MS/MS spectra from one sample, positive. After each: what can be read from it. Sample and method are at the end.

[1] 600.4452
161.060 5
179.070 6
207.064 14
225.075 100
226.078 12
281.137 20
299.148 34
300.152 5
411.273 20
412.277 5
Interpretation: Tentative composition C33H62NO8+. Estimated probability 0.66. Elutes at 870 s.
Annotated peaks: 411.273 C23H39O6+ (loss of C10H23NO2); 299.148 C15H23O6+; 281.137 C15H21O5+; 225.075 C11H13O5+; 207.064 C11H11O4+; 179.070 C10H11O3+; 161.060 C10H9O2+

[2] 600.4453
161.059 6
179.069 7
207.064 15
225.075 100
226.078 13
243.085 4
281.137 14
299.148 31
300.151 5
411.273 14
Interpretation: Tentative composition C33H62NO8+. Estimated probability 0.66. Elutes at 869 s.
Annotated peaks: 411.273 C23H39O6+ (loss of C10H23NO2); 299.148 C15H23O6+; 281.137 C15H21O5+; 243.085 C11H15O6+; 225.075 C11H13O5+; 207.064 C11H11O4+; 179.069 C10H11O3+; 161.059 C10H9O2+

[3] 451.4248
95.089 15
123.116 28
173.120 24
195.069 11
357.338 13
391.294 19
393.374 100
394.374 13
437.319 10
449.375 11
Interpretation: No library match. Tentative formulas, best first: C28H55N2O2+ (score 0.19, explains 44%). Elutes at 878 s.

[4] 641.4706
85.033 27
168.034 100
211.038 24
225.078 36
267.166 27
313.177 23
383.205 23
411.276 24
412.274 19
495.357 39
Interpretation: Tentative composition C40H65O6+. This ion alone may not settle the call. Some main peaks are unassigned, so the spectrum may be mixed. Elutes at 873 s.

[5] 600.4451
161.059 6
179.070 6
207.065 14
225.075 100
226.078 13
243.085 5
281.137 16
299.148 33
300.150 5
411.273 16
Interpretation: Tentative composition C33H62NO8+. Estimated probability 0.66. Elutes at 869 s.
Annotated peaks: 411.273 C23H39O6+ (loss of C10H23NO2); 299.148 C15H23O6+; 281.137 C15H21O5+; 243.085 C11H15O6+; 225.075 C11H13O5+; 207.065 C11H11O4+; 179.070 C10H11O3+; 161.059 C10H9O2+

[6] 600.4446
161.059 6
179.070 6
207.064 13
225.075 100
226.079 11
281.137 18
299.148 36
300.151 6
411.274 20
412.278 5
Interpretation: Tentative composition C33H62NO8+. Estimated probability 0.66. Elutes at 867 s.
Annotated peaks: 411.274 C23H39O6+ (loss of C10H23NO2); 299.148 C15H23O6+; 281.137 C15H21O5+; 225.075 C11H13O5+; 207.064 C11H11O4+; 179.070 C10H11O3+; 161.059 C10H9O2+

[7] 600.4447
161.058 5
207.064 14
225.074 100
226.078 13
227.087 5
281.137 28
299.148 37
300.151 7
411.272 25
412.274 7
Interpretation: Tentative composition C33H62NO8+. Estimated probability 0.66. Elutes at 867 s.
Annotated peaks: 411.272 C23H39O6+ (loss of C10H23NO2); 299.148 C15H23O6+; 281.137 C15H21O5+; 227.087 C18H11+; 225.074 C11H13O5+; 207.064 C11H11O4+; 161.058 C10H9O2+

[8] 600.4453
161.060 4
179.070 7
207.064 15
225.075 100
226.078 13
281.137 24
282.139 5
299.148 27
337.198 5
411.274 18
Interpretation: Tentative composition C33H62NO8+. Estimated probability 0.66. Elutes at 871 s.
Annotated peaks: 411.274 C23H39O6+ (loss of C10H23NO2); 299.148 C15H23O6+; 281.137 C15H21O5+; 225.075 C11H13O5+; 207.064 C11H11O4+; 179.070 C10H11O3+; 161.060 C10H9O2+

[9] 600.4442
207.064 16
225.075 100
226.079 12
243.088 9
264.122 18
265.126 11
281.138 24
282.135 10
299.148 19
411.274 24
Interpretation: Tentative composition C33H62NO8+. Estimated probability 0.66. Elutes at 874 s.
Annotated peaks: 411.274 C23H39O6+ (loss of C10H23NO2); 299.148 C15H23O6+; 282.135 C14H20NO5+; 281.138 C15H21O5+; 265.126 C11H21O7+; 264.122 C14H18NO4+; 243.088 C11H15O6+; 225.075 C11H13O5+; 207.064 C11H11O4+

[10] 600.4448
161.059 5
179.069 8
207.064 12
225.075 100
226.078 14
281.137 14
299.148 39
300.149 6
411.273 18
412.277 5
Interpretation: Tentative composition C33H62NO8+. Estimated probability 0.66. Elutes at 868 s.
Annotated peaks: 411.273 C23H39O6+ (loss of C10H23NO2); 299.148 C15H23O6+; 281.137 C15H21O5+; 225.075 C11H13O5+; 207.064 C11H11O4+; 179.069 C10H11O3+; 161.059 C10H9O2+

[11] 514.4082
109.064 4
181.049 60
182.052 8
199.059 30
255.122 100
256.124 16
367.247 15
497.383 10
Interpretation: Ion C29H56NO6+, likely [M+NH4]+ of C29H52O6; structure open. Estimated probability 0.73. Elutes at 880 s.
Annotated peaks: 497.383 C29H53O6+ (loss of NH3); 255.122 C13H19O5+; 199.059 C9H11O5+; 181.049 C9H9O4+; 109.064 C7H9O+

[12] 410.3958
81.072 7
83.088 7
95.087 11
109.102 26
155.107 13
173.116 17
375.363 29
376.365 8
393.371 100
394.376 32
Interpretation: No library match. Tentative formulas, best first: C26H52NO2+ (score 0.68, explains 67%). The first would be C26H51NO2 as [M+H]+. Assuming C26H52NO2+: fragment formulas: 393.371 C26H49O2+, 375.363 C26H47O+, 155.107 C9H15O2+, 109.102 C8H13+, 95.087 C7H11+. Losses from the precursor: NH3 to 393.371. Elutes at 875 s.

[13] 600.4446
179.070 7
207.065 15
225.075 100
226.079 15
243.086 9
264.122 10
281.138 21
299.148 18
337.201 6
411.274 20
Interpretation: Tentative composition C33H62NO8+. Estimated probability 0.66. Elutes at 873 s.
Annotated peaks: 411.274 C23H39O6+ (loss of C10H23NO2); 299.148 C15H23O6+; 281.138 C15H21O5+; 264.122 C14H18NO4+; 243.086 C11H15O6+; 225.075 C11H13O5+; 207.065 C11H11O4+; 179.070 C10H11O3+

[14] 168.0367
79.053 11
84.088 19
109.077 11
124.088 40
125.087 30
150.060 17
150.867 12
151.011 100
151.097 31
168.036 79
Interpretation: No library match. Formula: undetermined. Losses from the precursor: NH3 to 151.011. Elutes at 871 s.

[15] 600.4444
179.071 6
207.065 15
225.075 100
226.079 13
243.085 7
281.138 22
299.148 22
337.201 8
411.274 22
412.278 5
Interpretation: Tentative composition C33H62NO8+. Estimated probability 0.66. Elutes at 872 s.
Annotated peaks: 411.274 C23H39O6+ (loss of C10H23NO2); 299.148 C15H23O6+; 281.138 C15H21O5+; 243.085 C11H15O6+; 225.075 C11H13O5+; 207.065 C11H11O4+; 179.071 C10H11O3+

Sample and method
Source given for the study: eudicotyledons
Acquired on: Maxis II q-TOF
Preparation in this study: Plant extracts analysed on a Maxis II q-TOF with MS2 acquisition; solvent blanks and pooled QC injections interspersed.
Material: main branch
Data set: Various plant parts
